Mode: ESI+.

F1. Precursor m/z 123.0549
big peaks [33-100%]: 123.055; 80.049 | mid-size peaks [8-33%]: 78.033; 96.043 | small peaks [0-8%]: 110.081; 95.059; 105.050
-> Likely Nicotinamide, NC(=O)c1cccnc1 (C6H6N2O, [M+H]+). Confidence 0.87. Elutes at 3.8 min.
Ranked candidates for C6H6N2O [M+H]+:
Nicotinamide, NC(=O)c1cccnc1, p=0.87
not listed, p=0.13
Assigned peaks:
123.055 C6H7N2O+ (precursor)
96.043 C5H6NO+ (loss of HCN)
95.059 C5H7N2+ (loss of CO)
80.049 C5H6N+ (loss of HNCO)
78.033 C5H4N+ (loss of CH3NO)

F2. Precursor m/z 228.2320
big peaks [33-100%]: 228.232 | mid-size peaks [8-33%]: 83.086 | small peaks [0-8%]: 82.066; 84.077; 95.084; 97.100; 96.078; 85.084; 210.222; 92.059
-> Likely formula C14H29NO ([M+H]+, ion C14H30NO+). Confidence 0.77. Elutes at 3.9 min.
Assigned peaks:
228.232 C14H30NO+ (precursor)
210.222 C14H28N+ (loss of H2O)
97.100 C7H13+ (loss of C7H17NO)
95.084 C7H11+ (loss of C7H19NO)
83.086 C6H11+ (loss of C8H19NO)
82.066 C5H8N+ (loss of C9H22O)

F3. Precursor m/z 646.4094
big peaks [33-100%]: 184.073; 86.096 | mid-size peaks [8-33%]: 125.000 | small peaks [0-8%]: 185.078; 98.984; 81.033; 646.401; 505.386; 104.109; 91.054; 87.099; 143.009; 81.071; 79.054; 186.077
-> Ion formula probably C33H61NO9P+. Elutes at 3.9 min.
Assigned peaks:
646.401 C33H61NO9P+ (precursor)
86.096 C5H12N+

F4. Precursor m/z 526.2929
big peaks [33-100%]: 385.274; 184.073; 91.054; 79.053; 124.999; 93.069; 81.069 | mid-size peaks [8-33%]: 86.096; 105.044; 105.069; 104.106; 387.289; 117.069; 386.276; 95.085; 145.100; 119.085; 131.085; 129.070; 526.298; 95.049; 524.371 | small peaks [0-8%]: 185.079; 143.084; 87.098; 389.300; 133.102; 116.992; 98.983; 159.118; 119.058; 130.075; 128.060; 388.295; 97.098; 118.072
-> Ion formula probably C27H45NO7P+. Confidence 0.52. Elutes at 3.9 min.
Assigned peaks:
389.300 C25H41O3+ (loss of C2H4NO4P)
387.289 C25H39O3+ (loss of C2H6NO4P)
385.274 C25H37O3+ (loss of C2H8NO4P)
145.100 C11H13+
143.084 C11H11+
131.085 C10H11+
129.070 C10H9+
119.085 C9H11+
117.069 C9H9+
105.069 C8H9+
104.106 C5H14NO+
98.983 H4O4P+
95.085 C7H11+
95.049 C6H7O+
93.069 C7H9+
91.054 C7H7+
86.096 C5H12N+
81.069 C6H9+
79.053 C6H7+

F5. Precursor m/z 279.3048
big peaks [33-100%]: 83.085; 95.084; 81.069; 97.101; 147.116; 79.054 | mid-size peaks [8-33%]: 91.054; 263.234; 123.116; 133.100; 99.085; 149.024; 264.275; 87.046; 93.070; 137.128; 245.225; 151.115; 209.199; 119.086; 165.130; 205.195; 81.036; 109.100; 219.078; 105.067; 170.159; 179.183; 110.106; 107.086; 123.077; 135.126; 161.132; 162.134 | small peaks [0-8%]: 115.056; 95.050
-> Ion formula probably C20H39+. Elutes at 3.9 min.

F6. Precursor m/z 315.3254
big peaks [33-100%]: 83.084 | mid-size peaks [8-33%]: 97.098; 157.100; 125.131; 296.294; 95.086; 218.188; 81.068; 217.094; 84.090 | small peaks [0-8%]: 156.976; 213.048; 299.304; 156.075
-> Ion formula probably C20H43O2+. Confidence 0.55. Elutes at 3.9 min.
Ranked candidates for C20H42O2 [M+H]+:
icosane-1,2-diol, CCCCCCCCCCCCCCCCCCC(O)CO, p=0.04
1,20-Eicosanediol, OCCCCCCCCCCCCCCCCCCCCO, p=0.04
icosane-1,16-diol, CCCCC(O)CCCCCCCCCCCCCCCO, p=0.03
CCCCCCCCCCOCCCC(O)CCCCCC (in silico), p=0.03
not listed, p=0.86
Assigned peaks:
125.131 C9H17+ (loss of C11H26O2)
95.086 C7H11+
83.084 C6H11+
81.068 C6H9+

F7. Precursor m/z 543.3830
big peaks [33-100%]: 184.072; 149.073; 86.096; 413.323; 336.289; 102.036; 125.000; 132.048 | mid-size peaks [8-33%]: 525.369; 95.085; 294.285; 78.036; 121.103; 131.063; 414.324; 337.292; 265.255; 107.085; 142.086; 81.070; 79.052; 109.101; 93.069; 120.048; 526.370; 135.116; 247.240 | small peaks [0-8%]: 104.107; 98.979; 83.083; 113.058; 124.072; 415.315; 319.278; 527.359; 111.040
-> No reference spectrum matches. Formula candidates: C29H55N2O5S+ (88% of fragment height). Mass differences fit H2O to 525.369. Fragments with one fitting formula: 109.101 C8H13+, 107.085 C8H11+, 104.107 C5H14NO+, 93.069 C7H9+, 86.096 C5H12N+, 81.070 C6H9+. Elutes at 3.9 min.

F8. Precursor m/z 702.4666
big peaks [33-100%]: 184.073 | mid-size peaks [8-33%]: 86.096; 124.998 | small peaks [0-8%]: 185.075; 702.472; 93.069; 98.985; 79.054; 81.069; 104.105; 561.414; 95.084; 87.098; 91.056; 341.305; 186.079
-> Ion formula probably C37H69NO9P+. Elutes at 4.0 min.
Assigned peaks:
86.096 C5H12N+

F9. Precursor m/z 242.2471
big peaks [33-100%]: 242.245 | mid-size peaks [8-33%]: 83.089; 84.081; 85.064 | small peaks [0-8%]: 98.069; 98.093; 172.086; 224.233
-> Likely formula C15H31NO ([M+H]+, ion C15H32NO+). Elutes at 4.1 min.

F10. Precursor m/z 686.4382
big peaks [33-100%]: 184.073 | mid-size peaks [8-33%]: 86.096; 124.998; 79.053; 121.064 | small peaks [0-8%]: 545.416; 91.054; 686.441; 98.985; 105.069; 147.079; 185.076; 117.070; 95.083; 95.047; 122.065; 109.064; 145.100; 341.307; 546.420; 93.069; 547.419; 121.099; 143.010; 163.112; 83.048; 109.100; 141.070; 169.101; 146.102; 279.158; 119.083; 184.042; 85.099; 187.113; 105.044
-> Ion formula probably C36H65NO9P+. A better scan would help confirm this. Confidence 0.60. Elutes at 4.1 min.
Assigned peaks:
686.441 C36H65NO9P+ (precursor)
545.416 C34H57O5+ (loss of C2H8NO4P)
147.079 C10H11O+
121.064 C8H9O+
105.069 C8H9+
98.985 H4O4P+
91.054 C7H7+
86.096 C5H12N+
79.053 C6H7+

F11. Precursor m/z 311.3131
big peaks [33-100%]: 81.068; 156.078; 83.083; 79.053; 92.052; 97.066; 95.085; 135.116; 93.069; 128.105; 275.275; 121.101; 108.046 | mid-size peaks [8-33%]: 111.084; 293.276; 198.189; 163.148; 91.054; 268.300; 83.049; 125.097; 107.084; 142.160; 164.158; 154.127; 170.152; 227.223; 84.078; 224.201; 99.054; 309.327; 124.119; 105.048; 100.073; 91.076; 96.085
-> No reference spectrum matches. Formula: undetermined. Fragments with one fitting formula: 97.066 C6H9O+, 91.076 C4H11O2+, 91.054 C7H7+. Commonly read as 91.054 (benzyl or tropylium), though other structures fit. Elutes at 4.3 min.

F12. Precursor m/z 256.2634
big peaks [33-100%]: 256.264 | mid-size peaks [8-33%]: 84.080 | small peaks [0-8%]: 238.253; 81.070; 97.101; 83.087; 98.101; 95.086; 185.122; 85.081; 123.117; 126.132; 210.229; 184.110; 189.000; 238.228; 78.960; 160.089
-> Likely formula C16H33NO ([M+H]+, ion C16H34NO+). Confidence 0.89. Elutes at 4.3 min.
Assigned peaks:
256.264 C16H34NO+ (precursor)
238.253 C16H32N+ (loss of H2O)
123.117 C9H15+ (loss of C7H19NO)
97.101 C7H13+ (loss of C9H21NO)
95.086 C7H11+ (loss of C9H23NO)
84.080 C5H10N+ (loss of C11H24O)
81.070 C6H9+ (loss of C10H25NO)

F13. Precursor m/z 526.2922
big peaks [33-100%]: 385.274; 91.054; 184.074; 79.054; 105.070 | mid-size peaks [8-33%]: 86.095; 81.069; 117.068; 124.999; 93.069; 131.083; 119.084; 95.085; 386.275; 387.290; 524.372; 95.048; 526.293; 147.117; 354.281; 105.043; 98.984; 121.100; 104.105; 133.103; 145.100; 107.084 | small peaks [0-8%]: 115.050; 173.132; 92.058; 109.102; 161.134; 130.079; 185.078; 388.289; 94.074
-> Ion formula probably C27H45NO7P+. Confidence 0.52. Elutes at 4.4 min.
Assigned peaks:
526.293 C27H45NO7P+ (precursor)
387.290 C25H39O3+ (loss of C2H6NO4P)
385.274 C25H37O3+ (loss of C2H8NO4P)
173.132 C13H17+
147.117 C11H15+
145.100 C11H13+
131.083 C10H11+
121.100 C9H13+
119.084 C9H11+
117.068 C9H9+
109.102 C8H13+
107.084 C8H11+
105.070 C8H9+
104.105 C5H14NO+
98.984 H4O4P+
95.085 C7H11+
95.048 C6H7O+
93.069 C7H9+
91.054 C7H7+
86.095 C5H12N+
81.069 C6H9+
79.054 C6H7+

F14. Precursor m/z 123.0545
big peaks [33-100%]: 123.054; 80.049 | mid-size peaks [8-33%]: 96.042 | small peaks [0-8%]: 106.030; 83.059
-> Likely Nicotinamide, NC(=O)c1cccnc1 (C6H6N2O, [M+H]+). Confidence 0.87. Elutes at 4.4 min.
Ranked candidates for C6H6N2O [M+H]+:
Nicotinamide, NC(=O)c1cccnc1, p=0.87
not listed, p=0.13
Assigned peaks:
123.054 C6H7N2O+ (precursor)
96.042 C5H6NO+ (loss of HCN)
80.049 C5H6N+ (loss of HNCO)

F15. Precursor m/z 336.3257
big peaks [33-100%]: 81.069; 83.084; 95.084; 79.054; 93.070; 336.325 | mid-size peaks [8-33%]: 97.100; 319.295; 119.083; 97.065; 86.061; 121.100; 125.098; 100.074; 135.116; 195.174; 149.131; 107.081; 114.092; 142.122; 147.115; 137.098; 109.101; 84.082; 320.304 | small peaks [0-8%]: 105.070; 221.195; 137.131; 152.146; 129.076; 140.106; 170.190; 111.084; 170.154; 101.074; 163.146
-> A weak lead: FA 22:2 amide, C22H41NO, [M+H]+. Confidence 0.70. Elutes at 4.4 min.
Assigned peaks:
336.325 C22H42NO+ (precursor)
195.174 C13H23O+ (loss of C9H19N)
170.190 C11H24N+ (loss of C11H18O)
170.154 C10H20NO+ (loss of C12H22)
163.146 C12H19+ (loss of C10H23NO)
149.131 C11H17+ (loss of C11H25NO)
147.115 C11H15+ (loss of C11H27NO)
142.122 C8H16NO+ (loss of C14H26)
140.106 C8H14NO+ (loss of C14H28)
137.131 C10H17+ (loss of C12H25NO)
135.116 C10H15+
121.100 C9H13+
109.101 C8H13+
105.070 C8H9+
100.074 C5H10NO+
97.100 C7H13+
97.065 C6H9O+
95.084 C7H11+
93.070 C7H9+
86.061 C4H8NO+
83.084 C6H11+
81.069 C6H9+
79.054 C6H7+

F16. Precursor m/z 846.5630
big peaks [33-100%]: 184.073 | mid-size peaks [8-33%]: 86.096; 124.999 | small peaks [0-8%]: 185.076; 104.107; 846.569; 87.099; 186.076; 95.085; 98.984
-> A weak lead: PC 40:7;O2, C48H82NO10P, [M+H-H2O]+. Confidence 0.67. Elutes at 4.6 min.
Assigned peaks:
86.096 C5H12N+

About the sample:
Species: Mus musculus
Acquired on: maXis
Preparation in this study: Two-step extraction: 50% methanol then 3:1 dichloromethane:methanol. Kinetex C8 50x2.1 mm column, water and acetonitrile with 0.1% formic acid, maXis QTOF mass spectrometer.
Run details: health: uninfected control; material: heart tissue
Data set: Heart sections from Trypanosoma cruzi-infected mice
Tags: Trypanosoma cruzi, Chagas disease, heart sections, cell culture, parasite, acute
